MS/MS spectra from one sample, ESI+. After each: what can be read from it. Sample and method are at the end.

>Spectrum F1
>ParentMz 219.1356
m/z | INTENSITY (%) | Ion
86.097 | 7.1 | C5H12N+
90.052 | 3.3 | 
132.104 | 29.0 | C6H14NO2+
133.104 | 2.9 | 
146.073 | 2.9 | 
173.130 | 17.1 | C8H17N2O2+
195.019 | 3.7 | 
201.123 | 15.5 | C9H17N2O3+
217.154 | 2.5 | 
219.135 | 100.0 | precursor
Tentatively Serylleucine, CC(C)CC(NC(=O)C(N)CO)C(=O)O or a related isomer (C9H18N2O4, [M+H]+). Likely class: Carboxylic acids and derivatives. (p = 0.58). Observed at 80 s.
Possible structures for C9H18N2O4 [M+H]+ (probability): Serylleucine, CC(C)CC(NC(=O)C(N)CO)C(=O)O: 22%; CC(C)CC(NC(=O)C(O)CN)C(=O)O: 3%; other: 75%

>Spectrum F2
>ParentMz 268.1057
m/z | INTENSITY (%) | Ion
117.055 | 3.0 | 
120.081 | 18.9 | C8H10N+
135.031 | 7.4 | C5H3N4O+
152.058 | 100.0 | C5H6N5O+
153.060 | 8.4 | 
Tentatively 2'-Deoxyguanosine, N=c1nc(O)c2ncn(C3CC(O)C(CO)O3)c2[nH]1 (C10H13N5O4, [M+H]+). Likely class: Purine nucleosides. (p = 0.58). Observed at 80 s.
Possible structures for C10H13N5O4 [M+H]+ (probability): 2'-Deoxyguanosine, N=c1nc(O)c2ncn(C3CC(O)C(CO)O3)c2[nH]1: 58%; Nc1nc(=O)c2ncn(C3OC(CO)CC3O)c2[nH]1: 4%; other: 38%

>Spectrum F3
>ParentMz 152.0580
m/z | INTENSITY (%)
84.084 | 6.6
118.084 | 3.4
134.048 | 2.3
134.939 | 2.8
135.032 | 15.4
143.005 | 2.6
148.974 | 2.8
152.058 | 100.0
Best ion formula, uncertain: C5H6N5O+. May be an in-source fragment. Observed at 80 s.

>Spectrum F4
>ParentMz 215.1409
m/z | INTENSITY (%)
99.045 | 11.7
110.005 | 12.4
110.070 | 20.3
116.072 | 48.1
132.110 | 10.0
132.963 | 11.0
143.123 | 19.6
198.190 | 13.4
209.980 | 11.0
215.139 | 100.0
Composition C10H19N2O3+; not identified further. A better scan would help confirm this. Observed at 81 s.

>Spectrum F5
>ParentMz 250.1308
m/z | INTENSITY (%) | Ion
98.063 | 12.9 | 
126.056 | 91.6 | C6H8NO2+
136.062 | 41.4 | C4H10NO4+
137.046 | 70.2 | C4H9O5+
144.066 | 47.0 | C6H10NO3+
155.118 | 16.3 | 
186.079 | 62.7 | C8H12NO4+
204.087 | 100.0 | C8H14NO5+
205.087 | 13.8 | 
218.162 | 14.4 | 
Tentatively CCOC1OC(CO)C(O)C(O)C1NC(C)=O (C10H19NO6, [M+H]+). Likely class: Organooxygen compounds. A better scan would help confirm this. (p = 0.57). Observed at 81 s.
Possible structures for C10H19NO6 [M+H]+ (probability): CCOC1OC(CO)C(O)C(O)C1NC(C)=O: 57%; other: 43%

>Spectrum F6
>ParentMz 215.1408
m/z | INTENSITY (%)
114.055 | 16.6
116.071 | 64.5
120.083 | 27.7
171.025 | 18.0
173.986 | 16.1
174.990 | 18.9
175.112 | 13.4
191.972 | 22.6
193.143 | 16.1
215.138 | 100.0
Composition C10H19N2O3+; not identified further. A better scan would help confirm this. Observed at 82 s.

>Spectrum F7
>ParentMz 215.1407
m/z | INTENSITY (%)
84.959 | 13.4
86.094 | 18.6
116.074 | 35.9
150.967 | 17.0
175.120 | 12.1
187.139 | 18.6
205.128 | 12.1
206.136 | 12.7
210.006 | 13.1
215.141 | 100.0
Best ion formula, uncertain: C10H19N2O3+. A better scan would help confirm this. Much of the strong signal is not assigned to this ion. Observed at 83 s.

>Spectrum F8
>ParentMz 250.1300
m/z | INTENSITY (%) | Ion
84.043 | 8.1 | C4H6NO+
126.055 | 46.4 | C6H8NO2+
136.063 | 8.4 | 
137.046 | 37.5 | C4H9O5+
138.057 | 10.4 | C7H8NO2+
144.066 | 10.5 | C6H10NO3+
186.080 | 38.7 | 
204.089 | 100.0 | C8H14NO5+
205.092 | 19.3 | 
250.129 | 18.2 | precursor
Tentatively CCOC1OC(CO)C(O)C(O)C1NC(C)=O (C10H19NO6, [M+H]+). (p = 0.59). Observed at 83 s.
Possible structures for C10H19NO6 [M+H]+ (probability): CCOC1OC(CO)C(O)C(O)C1NC(C)=O: 59%; other: 41%

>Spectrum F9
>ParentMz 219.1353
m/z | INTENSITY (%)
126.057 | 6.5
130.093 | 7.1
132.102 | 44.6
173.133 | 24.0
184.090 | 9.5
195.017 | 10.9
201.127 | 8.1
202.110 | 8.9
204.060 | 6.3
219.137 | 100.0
[M+H]+ of C9H18N2O4; probably Serylleucine, CC(C)CC(NC(=O)C(N)CO)C(=O)O or a near isomer. Observed at 83 s.

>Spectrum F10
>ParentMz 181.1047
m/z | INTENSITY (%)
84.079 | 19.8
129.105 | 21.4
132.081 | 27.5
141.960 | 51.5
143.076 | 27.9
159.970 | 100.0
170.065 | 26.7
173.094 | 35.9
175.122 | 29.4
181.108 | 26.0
Low-mass fragments fit 84.079 C5H10N+. Observed at 83 s.

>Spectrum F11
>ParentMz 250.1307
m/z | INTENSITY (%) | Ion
126.055 | 88.9 | C6H8NO2+
136.063 | 16.5 | C4H10NO4+
137.047 | 25.2 | C4H9O5+
138.054 | 23.7 | C7H8NO2+
144.067 | 60.2 | C6H10NO3+
186.077 | 41.1 | C8H12NO4+
190.982 | 9.8 | 
204.086 | 100.0 | C8H14NO5+
209.031 | 11.1 | 
250.130 | 12.0 | precursor
Tentatively CCOC1OC(CO)C(O)C(O)C1NC(C)=O (C10H19NO6, [M+H]+). (p = 0.58). Observed at 84 s.
Possible structures for C10H19NO6 [M+H]+ (probability): CCOC1OC(CO)C(O)C(O)C1NC(C)=O: 58%; other: 42%

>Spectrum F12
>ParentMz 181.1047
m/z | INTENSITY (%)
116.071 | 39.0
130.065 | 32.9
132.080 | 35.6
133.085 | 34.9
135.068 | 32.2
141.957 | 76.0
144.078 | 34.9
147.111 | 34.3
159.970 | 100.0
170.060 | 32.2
No annotation. Observed at 85 s.

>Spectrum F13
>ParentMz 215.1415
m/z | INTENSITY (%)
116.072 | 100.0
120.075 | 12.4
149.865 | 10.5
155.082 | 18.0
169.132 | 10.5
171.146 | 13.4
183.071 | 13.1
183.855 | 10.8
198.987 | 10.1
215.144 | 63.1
Low-mass fragments fit 116.072 C5H10NO2+. Ranked ion formulas (unconfirmed): C10H19N2O3+ (25% of fragment height). Observed at 85 s.

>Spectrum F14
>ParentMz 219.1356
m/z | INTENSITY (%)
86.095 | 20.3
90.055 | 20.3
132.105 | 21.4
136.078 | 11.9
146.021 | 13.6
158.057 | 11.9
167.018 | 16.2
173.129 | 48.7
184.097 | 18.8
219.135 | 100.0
Best ion formula, uncertain: C9H19N2O4+. Observed at 86 s.

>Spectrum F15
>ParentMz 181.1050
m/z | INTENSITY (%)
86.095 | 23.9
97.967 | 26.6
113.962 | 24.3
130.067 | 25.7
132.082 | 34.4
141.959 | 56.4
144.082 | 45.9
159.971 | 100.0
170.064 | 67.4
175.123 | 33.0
Low-mass fragments fit 86.095 C5H12N+. Observed at 86 s.

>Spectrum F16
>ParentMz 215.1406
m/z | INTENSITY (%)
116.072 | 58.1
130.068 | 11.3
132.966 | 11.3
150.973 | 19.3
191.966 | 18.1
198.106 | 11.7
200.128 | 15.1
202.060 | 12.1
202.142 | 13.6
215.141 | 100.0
Best ion formula, uncertain: C10H19N2O3+. A better scan would help confirm this. Observed at 86 s.

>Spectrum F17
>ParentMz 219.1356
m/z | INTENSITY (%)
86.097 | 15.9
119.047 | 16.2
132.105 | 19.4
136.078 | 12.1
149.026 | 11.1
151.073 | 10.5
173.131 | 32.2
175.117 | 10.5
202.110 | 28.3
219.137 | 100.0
Best ion formula, uncertain: C9H19N2O4+. Observed at 87 s.

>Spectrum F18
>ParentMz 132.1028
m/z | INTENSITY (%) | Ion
84.959 | 4.3 | 
86.096 | 100.0 | C5H12N+
87.100 | 8.3 | 
90.904 | 4.3 | 
103.055 | 12.3 | 
115.040 | 6.0 | 
127.032 | 8.6 | 
132.104 | 88.3 | precursor
Tentatively Leucine, CC(C)CC(N)C(=O)O or a related isomer (C6H13NO2, [M+H]+). A better scan would help confirm this. (p = 0.54). Observed at 87 s.
Possible structures for C6H13NO2 [M+H]+ (probability): Leucine, CC(C)CC(N)C(=O)O: 54%; other: 46%

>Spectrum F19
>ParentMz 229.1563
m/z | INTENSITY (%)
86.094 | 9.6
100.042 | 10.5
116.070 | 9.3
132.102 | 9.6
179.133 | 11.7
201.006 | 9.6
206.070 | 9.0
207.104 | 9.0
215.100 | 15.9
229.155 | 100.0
Best ion formula, uncertain: C11H21N2O3+. A better scan would help confirm this. Observed at 87 s.

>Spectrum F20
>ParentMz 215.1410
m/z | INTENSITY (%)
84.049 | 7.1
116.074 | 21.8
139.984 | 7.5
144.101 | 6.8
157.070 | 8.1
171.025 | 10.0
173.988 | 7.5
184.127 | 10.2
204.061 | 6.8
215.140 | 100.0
Best ion formula, uncertain: C10H19N2O3+. A better scan would help confirm this. Observed at 88 s.

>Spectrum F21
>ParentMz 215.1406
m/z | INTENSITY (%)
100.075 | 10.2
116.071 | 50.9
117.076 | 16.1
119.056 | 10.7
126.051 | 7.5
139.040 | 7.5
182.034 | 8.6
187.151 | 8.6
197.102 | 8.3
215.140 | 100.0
Composition C10H19N2O3+; not identified further. A better scan would help confirm this. Observed at 89 s.

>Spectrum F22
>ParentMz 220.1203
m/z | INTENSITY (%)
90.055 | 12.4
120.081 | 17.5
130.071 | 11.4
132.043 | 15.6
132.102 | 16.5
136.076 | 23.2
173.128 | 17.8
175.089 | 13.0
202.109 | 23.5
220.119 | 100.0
Composition C9H18NO5+; not identified further. A better scan would help confirm this. Observed at 90 s.

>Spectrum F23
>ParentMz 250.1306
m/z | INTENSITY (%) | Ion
84.042 | 12.2 | 
98.059 | 16.2 | C5H8NO+
126.056 | 71.7 | C6H8NO2+
127.057 | 10.4 | 
137.048 | 11.4 | 
138.058 | 16.2 | 
144.067 | 54.8 | C6H10NO3+
186.077 | 63.6 | C8H12NO4+
204.087 | 100.0 | C8H14NO5+
206.099 | 9.0 | 
Tentatively CCOC1OC(CO)C(O)C(O)C1NC(C)=O (C10H19NO6, [M+H]+). Likely class: Organooxygen compounds. (p = 0.59). Observed at 92 s.
Possible structures for C10H19NO6 [M+H]+ (probability): CCOC1OC(CO)C(O)C(O)C1NC(C)=O: 59%; other: 41%

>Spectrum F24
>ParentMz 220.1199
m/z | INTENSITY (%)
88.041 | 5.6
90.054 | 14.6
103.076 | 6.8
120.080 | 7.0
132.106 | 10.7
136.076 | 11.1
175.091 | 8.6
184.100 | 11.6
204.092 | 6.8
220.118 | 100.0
Composition C9H18NO5+; not identified further. A better scan would help confirm this. Observed at 93 s.

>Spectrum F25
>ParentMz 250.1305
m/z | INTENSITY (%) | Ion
126.056 | 87.4 | C6H8NO2+
136.065 | 6.0 | 
138.056 | 25.1 | C7H8NO2+
144.067 | 45.8 | C6H10NO3+
168.066 | 8.1 | C8H10NO3+
186.076 | 24.5 | C8H12NO4+
187.075 | 6.7 | 
204.089 | 100.0 | C8H14NO5+
205.089 | 11.5 | 
250.131 | 14.5 | precursor
Tentatively CCOC1OC(CO)C(O)C(O)C1NC(C)=O (C10H19NO6, [M+H]+). (p = 0.60). Observed at 93 s.
Possible structures for C10H19NO6 [M+H]+ (probability): CCOC1OC(CO)C(O)C(O)C1NC(C)=O: 60%; other: 40%

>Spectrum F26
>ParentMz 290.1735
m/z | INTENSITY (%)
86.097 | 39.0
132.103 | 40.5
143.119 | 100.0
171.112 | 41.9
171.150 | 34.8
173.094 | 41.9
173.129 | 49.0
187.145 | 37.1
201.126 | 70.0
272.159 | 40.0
Ranked ion formulas (unconfirmed): C12H24N3O5+ (75% of fragment height). Top candidate: [M+H]+ of C12H23N3O5. If C12H24N3O5+: assigned ions: 272.159 C12H22N3O4+, 201.126 C9H17N2O3+, 187.145 C9H19N2O2+, 173.129 C8H17N2O2+, 173.094 C7H13N2O3+, 171.150 C9H19N2O+, 171.112 C8H15N2O2+, 143.119 C7H15N2O+, 132.103 C6H14NO2+, 86.097 C5H12N+. Observed at 94 s.

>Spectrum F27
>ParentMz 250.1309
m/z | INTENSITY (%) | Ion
97.029 | 4.8 | C5H5O2+
126.055 | 61.1 | C6H8NO2+
138.056 | 19.8 | C7H8NO2+
139.061 | 4.4 | 
144.067 | 25.4 | C6H10NO3+
168.068 | 8.1 | C8H10NO3+
186.078 | 29.5 | C8H12NO4+
204.088 | 100.0 | C8H14NO5+
205.094 | 8.1 | 
250.130 | 22.0 | precursor
Tentatively CCOC1OC(CO)C(O)C(O)C1NC(C)=O (C10H19NO6, [M+H]+). (p = 0.61). Observed at 94 s.
Possible structures for C10H19NO6 [M+H]+ (probability): CCOC1OC(CO)C(O)C(O)C1NC(C)=O: 61%; other: 39%

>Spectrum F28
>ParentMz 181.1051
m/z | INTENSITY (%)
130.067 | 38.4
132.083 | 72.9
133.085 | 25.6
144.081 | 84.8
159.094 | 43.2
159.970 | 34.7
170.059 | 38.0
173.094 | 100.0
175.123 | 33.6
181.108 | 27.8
No confident match or formula. Observed at 94 s.

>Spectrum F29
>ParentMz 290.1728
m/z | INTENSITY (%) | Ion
120.068 | 36.6 | 
130.087 | 28.7 | C6H12NO2+
143.120 | 100.0 | C7H15N2O+
145.097 | 37.5 | C6H13N2O2+
171.112 | 36.6 | C8H15N2O2+
173.090 | 40.6 | 
173.131 | 33.9 | C8H17N2O2+
201.126 | 35.4 | C9H17N2O3+
288.180 | 38.3 | 
290.174 | 37.1 | precursor
C12H24N3O5+; most likely C12H23N3O5 as [M+H]+. No structure assigned. A better scan would help confirm this. (p = 0.92). Observed at 95 s.

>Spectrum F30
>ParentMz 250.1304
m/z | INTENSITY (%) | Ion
84.044 | 6.0 | C4H6NO+
126.055 | 36.8 | C6H8NO2+
127.059 | 7.1 | 
138.055 | 14.5 | C7H8NO2+
144.068 | 17.6 | C6H10NO3+
168.067 | 6.0 | C8H10NO3+
186.077 | 44.2 | C8H12NO4+
204.088 | 100.0 | C8H14NO5+
205.089 | 6.2 | 
250.131 | 14.2 | precursor
Tentatively CCOC1OC(CO)C(O)C(O)C1NC(C)=O (C10H19NO6, [M+H]+). (p = 0.62). Observed at 95 s.
Possible structures for C10H19NO6 [M+H]+ (probability): CCOC1OC(CO)C(O)C(O)C1NC(C)=O: 62%; other: 38%

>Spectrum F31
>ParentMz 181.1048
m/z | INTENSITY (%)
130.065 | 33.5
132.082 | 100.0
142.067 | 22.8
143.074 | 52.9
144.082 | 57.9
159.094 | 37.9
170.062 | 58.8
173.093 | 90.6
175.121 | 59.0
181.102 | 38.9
Unknown. Observed at 95 s.

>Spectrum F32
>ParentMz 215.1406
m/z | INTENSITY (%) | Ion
86.097 | 21.6 | C5H12N+
116.071 | 62.7 | C5H10NO2+
129.104 | 9.5 | C6H13N2O+
148.135 | 11.3 | C7H18NO2+
167.097 | 10.1 | 
175.121 | 8.3 | 
198.079 | 14.8 | 
200.124 | 11.5 | 
209.988 | 8.7 | 
215.140 | 100.0 | precursor
C10H19N2O3+; most likely C10H18N2O3 as [M+H]+. No structure assigned. A better scan would help confirm this. (p = 0.90). Observed at 96 s.

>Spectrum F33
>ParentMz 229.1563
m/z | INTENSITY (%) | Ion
86.097 | 51.0 | C5H12N+
112.089 | 5.8 | 
129.101 | 7.8 | C6H13N2O+
130.089 | 8.1 | 
143.122 | 8.6 | 
173.093 | 8.6 | C7H13N2O3+
179.134 | 6.4 | 
182.078 | 5.9 | 
192.070 | 6.6 | 
229.155 | 100.0 | precursor
C11H21N2O3+; most likely C11H20N2O3 as [M+H]+. No structure assigned. A better scan would help confirm this. (p = 0.78). Observed at 96 s.

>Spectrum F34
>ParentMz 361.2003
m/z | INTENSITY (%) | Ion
86.096 | 3.9 | C5H12N+
116.070 | 4.4 | 
120.065 | 5.0 | 
132.083 | 5.1 | C9H10N+
159.093 | 16.9 | C10H11N2+
175.120 | 23.1 | C6H15N4O2+
198.087 | 3.9 | C8H12N3O3+
299.151 | 5.8 | C16H19N4O2+
327.152 | 6.3 | 
361.201 | 100.0 | precursor
C17H25N6O3+; most likely C17H24N6O3 as [M+H]+. No structure assigned. (p = 0.75). Observed at 97 s.
Possible structures for C17H24N6O3 [M+H]+ (probability): tryptophylarginine, NC(N)=NCCCC(NC(=O)C(N)Cc1c[nH]c2ccccc12)C(=O)O: 38%; N=C(N)NCCCC(N)C(=O)NC(Cc1c[nH]c2ccccc12)C(=O)O: 11%; NC(N)=NCCCC(N)C(=O)OC(=O)C(N)Cc1c[nH]c2ccccc12: 8%; other: 43%

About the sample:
Organism: Mus musculus
Instrument: maXis
Run details: extract: ethanol-water (9:1); time: 6 months; treatment: high-fat diet; health: NASH, obese, no b or t cells; material: feces; method: reverse phase C18, ESI positive, maXis Impact HD; strain: C57Bl/6; antibiotics: none
Data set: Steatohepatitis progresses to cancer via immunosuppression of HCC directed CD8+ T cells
